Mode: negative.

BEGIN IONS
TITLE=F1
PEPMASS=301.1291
57.0342 33 C3H5O-
59.0139 100 C2H3O2-
87.0089 47 C3H3O3-
87.0457 38 C4H7O2-
89.9074 23
92.0093 22
99.0455 22 C5H7O2-
END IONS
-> Best ion formula, uncertain: C14H21O7-. Confidence 0.60. The spectrum may be mixed. Retention time: 13.7 min. Collision energy 30.

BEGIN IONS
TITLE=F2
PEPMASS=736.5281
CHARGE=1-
203.9262 7
277.2171 37 C18H29O2-
289.2170 100 C19H29O2-
290.2195 8
303.2332 21 C20H31O2-
446.3055 8
464.3127 11
476.3111 9
686.9390 6
736.5305 21 C42H75NO7P- precursor
END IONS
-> Best ion formula, uncertain: C42H75NO7P-. Confidence 0.71. Retention time: 13.7 min. Collision energy 30.

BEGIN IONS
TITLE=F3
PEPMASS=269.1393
87.0096 58 C3H3O3-
240.2028 51
269.1406 100 C14H21O5- precursor
END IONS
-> Best ion formula, uncertain: C14H21O5-. Another ion of the same compound would help confirm this. Confidence 0.54. The spectrum may be mixed. Retention time: 13.7 min. Collision energy 30.

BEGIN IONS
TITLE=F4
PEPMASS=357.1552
59.0140 100 C2H3O2-
87.0088 38 C3H3O3-
112.9070 26
121.0849 29
145.9646 30
151.1015 26
END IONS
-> Best ion formula, uncertain: C17H25O8-. This scan alone may not settle the call. Confidence 0.88. The spectrum may be mixed. Retention time: 13.7 min. Collision energy 30.

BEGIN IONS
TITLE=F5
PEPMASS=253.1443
111.0913 17
161.9197 14
209.1537 100 C13H21O2-
END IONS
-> C14H21O4-; most likely C14H22O4 as [M-H]-. No structure assigned. Confidence 0.78. The spectrum may be mixed. Retention time: 13.7 min. Collision energy 30.
Structure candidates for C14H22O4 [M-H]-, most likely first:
  0.26 C=C1C(=O)OC(CCCCCCCC)C1C(=O)O
  0.03 4-methyl-2-octyl-5-oxo-2H-furan-3-carboxylic acid, CCCCCCCCC1OC(=O)C(C)=C1C(=O)O
  0.71 other

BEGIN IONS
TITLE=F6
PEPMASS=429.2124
59.0139 100 C2H3O2-
82.8706 23
110.1056 28
114.8397 23
143.0726 30
166.1005 23 C10H14O2-•
END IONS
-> Best ion formula, uncertain: C21H33O9-. This scan alone may not settle the call. Confidence 0.83. The spectrum may be mixed. Retention time: 13.7 min. Collision energy 30.

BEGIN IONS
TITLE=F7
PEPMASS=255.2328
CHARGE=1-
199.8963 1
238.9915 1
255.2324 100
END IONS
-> Best ion formula, uncertain: C16H31O2-. This scan alone may not settle the call. Retention time: 13.8 min. Collision energy 30.

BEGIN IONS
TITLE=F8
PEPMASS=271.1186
59.0137 67 C2H3O2-
87.0087 43 C3H3O3-
147.0396 23
271.1200 100 C13H19O6- precursor
END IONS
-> Ion formula C13H19O6-; adduct and structure open. This scan alone may not settle the call. Confidence 0.97. Retention time: 13.8 min. Collision energy 30.

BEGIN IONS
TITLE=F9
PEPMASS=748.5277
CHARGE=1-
78.9588 2
140.0122 7 C2H7NO4P-
196.0390 7
203.1801 4 C15H23-
204.1866 2
247.9135 2
257.2276 17 C19H29-
258.2308 20
259.2359 8
268.2739 3
279.2349 3
301.2175 75 C20H29O2-
302.2209 100
303.2237 49
446.3051 6 C23H45NO5P-
447.3086 9
448.3107 7
464.3179 10
465.3161 21
466.3226 17 C27H47O4P-•
617.9543 3
660.4657 2
END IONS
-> Ion formula C43H75NO7P-; adduct and structure open. Confidence 0.99. Retention time: 13.8 min. Collision energy 30.

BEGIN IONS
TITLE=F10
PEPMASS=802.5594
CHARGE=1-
123.9228 3
132.9264 3
149.0020 3
267.2336 7 C17H31O2-
281.2087 5
281.2484 100 C18H33O2-
282.2531 6
283.2644 33 C18H35O2-
295.2656 5
802.5552 20 C43H81NO10P- precursor
END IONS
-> Best ion formula, uncertain: C43H81NO10P-. Confidence 0.67. Retention time: 13.8 min. Collision energy 30.
Structure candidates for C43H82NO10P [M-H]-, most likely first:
  0.07 CCCCCCCCC=CCCCCCCCC(=O)OC(COC(=O)CCCCCCCCCCCCCCCCC)COP(=O)(O)OCCNCC(=O)O
  0.05 CCCCCCCCC=CCCCCCCCC(=O)OCC(COP(=O)(O)OCC(N)(CO)CO)OC(=O)CCCCCCCC=CCCCCCCCC
  0.88 other

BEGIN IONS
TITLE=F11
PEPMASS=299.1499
59.0137 91 C2H3O2-
73.0298 50 C3H5O2-
87.0089 53 C3H3O3-
100.8714 34
299.1492 100 C15H23O6- precursor
END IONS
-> Best ion formula, uncertain: C15H23O6-. Confidence 0.62. The spectrum may be mixed. Retention time: 13.8 min. Collision energy 30.

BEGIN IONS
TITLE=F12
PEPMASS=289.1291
59.0138 100 C2H3O2-
60.0174 10
93.9298 8
113.0611 10 C6H9O2-
127.1299 7
131.1210 8
204.9734 8
228.9742 10
289.1288 17 C13H21O7- precursor
END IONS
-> Ion formula C13H21O7-; adduct and structure open. This scan alone may not settle the call. Confidence 0.95. The spectrum may be mixed. Retention time: 13.8 min. Collision energy 30.

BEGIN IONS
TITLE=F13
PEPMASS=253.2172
209.1546 74 C13H21O2-
232.1981 13
253.2178 100 C16H29O2- precursor
END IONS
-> C16H29O2-; most likely C16H30O2 as [M-H]-. No structure assigned. This scan alone may not settle the call. Confidence 0.92. The spectrum may be mixed. Retention time: 13.8 min. Collision energy 30.

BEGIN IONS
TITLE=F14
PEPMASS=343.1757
59.0138 100 C2H3O2-
85.0300 31 C4H5O2-
97.0662 29 C6H9O-
154.0701 30
242.9966 27
271.9435 24
279.7253 25
END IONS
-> Best ion formula, uncertain: C17H27O7-. Confidence 0.81. The spectrum may be mixed. Retention time: 13.8 min. Collision energy 30.

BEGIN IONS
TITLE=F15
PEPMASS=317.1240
57.0347 13 C3H5O-
59.0138 100 C2H3O2-
87.0088 43 C3H3O3-
87.0449 15 C4H7O2-
99.0453 50 C5H7O2-
113.0612 24 C6H9O2-
143.0711 19 C7H11O3-
257.1400 17
END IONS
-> Best ion formula, uncertain: C14H21O8-. Confidence 0.57. The spectrum may be mixed. Retention time: 13.8 min. Collision energy 30.

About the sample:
Source: Caenorhabditis elegans
MS platform: Thermo Orbitrap ID-X Tribrid
This injection: method: negative mode lipidomics, C18; time: day 1 adult; medium: NGM plates with OP50, 51 mM NaCl; genotype: wild type; material: whole worms (day 1 adults); sample source: C.Elegans tissue
Data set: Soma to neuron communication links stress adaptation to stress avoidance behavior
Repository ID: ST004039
